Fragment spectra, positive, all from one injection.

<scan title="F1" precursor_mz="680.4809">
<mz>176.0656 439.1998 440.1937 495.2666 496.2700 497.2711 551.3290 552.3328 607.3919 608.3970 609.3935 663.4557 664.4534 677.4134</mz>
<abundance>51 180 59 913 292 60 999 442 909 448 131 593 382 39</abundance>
<ann>"" "" "" "C30H40O4P+" "" "" "C34H48O4P+" "" "C38H56O4P+" "" "" "C42H64O4P+" "" ""</ann>
</scan>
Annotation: [M+NH4]+ of C42H63O4P, probably Tris(2,4-di-tert-butylphenyl)phosphate, CC(C)(C)c1ccc(OP(=O)(Oc2ccc(C(C)(C)C)cc2C(C)(C)C)Oc2ccc(C(C)(C)C)cc2C(C)(C)C)c(C(C)(C)C)c1. Class: Organic phosphoric acids and derivatives. Confidence 0.80. Retention 707 s.
Ranked candidates for C42H63O4P [M+NH4]+: 0.80 Tris(2,4-di-tert-butylphenyl)phosphate, CC(C)(C)c1ccc(OP(=O)(Oc2ccc(C(C)(C)C)cc2C(C)(C)C)Oc2ccc(C(C)(C)C)cc2C(C)(C)C)c(C(C)(C)C)c1; 0.20 other

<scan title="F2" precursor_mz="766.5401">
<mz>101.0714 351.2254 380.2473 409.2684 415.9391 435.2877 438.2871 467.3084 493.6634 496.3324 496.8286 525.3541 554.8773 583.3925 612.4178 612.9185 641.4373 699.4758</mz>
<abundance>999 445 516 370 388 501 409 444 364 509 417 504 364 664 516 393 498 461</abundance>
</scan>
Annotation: Low-mass fragments fit 101.0714 C4H9N2O+. Retention 710 s.

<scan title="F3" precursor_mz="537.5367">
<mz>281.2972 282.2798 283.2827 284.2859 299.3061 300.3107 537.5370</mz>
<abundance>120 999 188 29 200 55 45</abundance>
<ann>"" "C18H36NO+" "" "" "C18H39N2O+" "" "C34H69N2O2+ (precursor)"</ann>
</scan>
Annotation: Tentatively N-[2-(hexadecanoylamino)ethyl]hexadecanamide, CCCCCCCCCCCCCCCC(=O)NCCNC(=O)CCCCCCCCCCCCCCC or a related isomer (C34H68N2O2, [M+H]+). A better scan would help confirm this. Confidence 0.53. Retention 717 s.
Ranked candidates for C34H68N2O2 [M+H]+: 0.53 N-[2-(hexadecanoylamino)ethyl]hexadecanamide, CCCCCCCCCCCCCCCC(=O)NCCNC(=O)CCCCCCCCCCCCCCC; 0.47 other

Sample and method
Source given for the study: food metagenome
Instrument: maXis
This injection: method: dilution 1x; material: Unoaked sake
Data set: GFOP - subsets - Qemistree
